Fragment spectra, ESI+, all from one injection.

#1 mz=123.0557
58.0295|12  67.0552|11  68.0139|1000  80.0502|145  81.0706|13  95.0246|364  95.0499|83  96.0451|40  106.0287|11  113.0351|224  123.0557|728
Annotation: Likely formula C6H6N2O ([M+H]+, ion C6H7N2O+). Confidence 0.89. RT = 1.3 min.
Fragment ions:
- 68.0139: C3H2NO+ (loss of C3H5N)
- 80.0502: C5H6N+ (loss of HNCO)
- 95.0246: C4H3N2O+ (loss of C2H4)
- 123.0557: C6H7N2O+ precursor

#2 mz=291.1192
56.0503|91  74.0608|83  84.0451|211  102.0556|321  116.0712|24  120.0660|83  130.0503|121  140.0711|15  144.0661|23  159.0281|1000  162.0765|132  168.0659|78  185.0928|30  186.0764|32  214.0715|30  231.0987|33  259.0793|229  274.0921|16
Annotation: Likely formula C11H18N2O7 ([M+H]+, ion C11H19N2O7+). RT = 1.3 min

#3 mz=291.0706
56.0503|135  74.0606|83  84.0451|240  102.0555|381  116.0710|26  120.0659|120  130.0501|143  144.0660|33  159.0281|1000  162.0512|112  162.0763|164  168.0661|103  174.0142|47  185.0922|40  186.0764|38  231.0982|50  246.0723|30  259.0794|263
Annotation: [M+Na]+ of C10H12N4O5, probably Inosine, O=c1nc[nH]c2c1ncn2C1OC(CO)C(O)C1O. This ion alone may not settle the call. Confidence 0.72. RT = 1.3 min.
Fragment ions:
- 56.0503: C3H6N+
- 74.0606: C3H8NO+
- 84.0451: C4H6NO+
- 102.0555: C4H8NO2+
- 120.0659: C4H10NO3+
- 130.0501: C5H8NO3+
- 159.0281: C5H4N4NaO+
- 162.0512: C4H8N3O4+
- 168.0661: C8H10NO3+

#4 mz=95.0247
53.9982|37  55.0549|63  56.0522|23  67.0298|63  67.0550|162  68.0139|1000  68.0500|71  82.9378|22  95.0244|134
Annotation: Neutral losses: HCN to 68.0139. Low-mass fragments fit 67.0298 C3H3N2+. RT = 1.3 min

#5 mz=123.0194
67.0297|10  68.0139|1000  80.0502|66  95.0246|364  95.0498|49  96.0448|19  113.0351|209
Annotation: Tentative composition C5H3N2O2+. Confidence 0.69. RT = 1.3 min.
Fragment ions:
- 68.0139: C3H2NO+ (loss of C2HNO)
- 95.0246: C4H3N2O+ (loss of CO)

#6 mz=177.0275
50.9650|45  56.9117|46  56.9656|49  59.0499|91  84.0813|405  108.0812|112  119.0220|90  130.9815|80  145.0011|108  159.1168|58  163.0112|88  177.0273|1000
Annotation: Composition C6H6N2NaO3+; not identified further. This ion alone may not settle the call. RT = 1.3 min

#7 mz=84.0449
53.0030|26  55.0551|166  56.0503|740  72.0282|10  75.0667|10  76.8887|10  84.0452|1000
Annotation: Likely formula C4H5NO ([M+H]+, ion C4H6NO+). Confidence 0.80. RT = 1.4 min.
Fragment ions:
- 56.0503: C3H6N+ (loss of CO)
- 84.0452: C4H6NO+ precursor

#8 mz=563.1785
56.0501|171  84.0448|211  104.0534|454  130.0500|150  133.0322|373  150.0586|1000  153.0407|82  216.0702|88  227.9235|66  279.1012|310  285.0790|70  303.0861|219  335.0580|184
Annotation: Low-mass fragments fit 130.0500 C5H8NO3+, 84.0448 C4H6NO+, 56.0501 C3H6N+. RT = 1.4 min

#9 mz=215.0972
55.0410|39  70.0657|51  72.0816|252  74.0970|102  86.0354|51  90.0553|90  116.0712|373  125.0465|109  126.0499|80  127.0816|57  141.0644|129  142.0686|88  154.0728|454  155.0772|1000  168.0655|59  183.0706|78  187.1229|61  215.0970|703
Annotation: Likely formula C7H11N5O3 ([M+H]+, ion C7H12N5O3+). The selected precursor is its M+1 isotope peak. Confidence 0.93. RT = 1.4 min

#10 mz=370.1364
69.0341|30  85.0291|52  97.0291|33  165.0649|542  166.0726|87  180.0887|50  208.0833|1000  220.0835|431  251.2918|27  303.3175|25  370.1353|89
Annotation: Neutral losses: C6H10O5 to 208.0833. Ranked ion formulas (unconfirmed): C14H20N5O7+ 0.72. If right, neutral C14H19N5O7, [M+H]+. Assuming C14H20N5O7+: fragments: 220.0835 C9H10N5O2+, 180.0887 C7H10N5O+, 85.0291 C4H5O2+. RT = 1.5 min

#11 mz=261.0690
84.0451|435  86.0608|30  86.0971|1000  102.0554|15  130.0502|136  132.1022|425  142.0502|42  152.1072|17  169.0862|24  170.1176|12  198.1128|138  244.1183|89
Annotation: Low-mass fragments fit 130.0502 C5H8NO3+, 84.0451 C4H6NO+. RT = 2.5 min

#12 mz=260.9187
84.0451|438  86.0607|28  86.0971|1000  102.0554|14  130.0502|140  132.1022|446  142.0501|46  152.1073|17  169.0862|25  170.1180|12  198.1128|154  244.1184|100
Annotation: No annotation. RT = 2.5 min

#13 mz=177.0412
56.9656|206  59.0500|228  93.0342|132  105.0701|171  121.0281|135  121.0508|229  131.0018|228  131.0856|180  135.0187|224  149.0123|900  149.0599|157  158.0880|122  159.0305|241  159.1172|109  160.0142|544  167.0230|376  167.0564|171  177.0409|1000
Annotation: Neutral losses: NH3 to 160.0142, H2O to 159.0305. RT = 2.6 min

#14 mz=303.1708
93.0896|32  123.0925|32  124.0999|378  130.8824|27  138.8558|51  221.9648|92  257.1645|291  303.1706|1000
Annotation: Tentative composition C17H23N2O3+. This scan alone may not settle the call. RT = 2.6 min

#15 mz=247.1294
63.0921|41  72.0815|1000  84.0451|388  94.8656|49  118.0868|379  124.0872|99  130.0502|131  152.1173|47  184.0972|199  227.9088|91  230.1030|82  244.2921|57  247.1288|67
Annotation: Tentatively gamma-glutamylvaline, CC(C)C(NC(=O)CCC(N)C(=O)O)C(=O)O (C10H18N2O5, [M+H]+). Confidence 0.70. RT = 2.7 min.
Fragment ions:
- 72.0815: C4H10N+
- 84.0451: C4H6NO+
- 118.0868: C5H12NO2+
- 130.0502: C5H8NO3+
- 184.0972: C9H14NO3+ (loss of CH5NO2)
- 230.1030: C10H16NO5+ (loss of NH3)
- 247.1288: C10H19N2O5+ precursor
Structure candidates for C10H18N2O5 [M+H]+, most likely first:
- gamma-glutamylvaline, CC(C)C(NC(=O)CCC(N)C(=O)O)C(=O)O (0.70)
- 2-amino-5-[[(1S)-1-carboxybutyl]amino]-5-oxopentanoic acid, CCCC(NC(=O)CCC(N)C(=O)O)C(=O)O (0.04)
- other (0.26)

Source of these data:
Species: Synechococcus elongatus
Instrument: Q Exactive HF
Genotype: wild type
Treatment: CutA protein flow injection
Extract: 20% methanol
Study: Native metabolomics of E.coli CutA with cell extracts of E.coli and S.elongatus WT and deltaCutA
Keywords: CutA, native metabolomics
Accession: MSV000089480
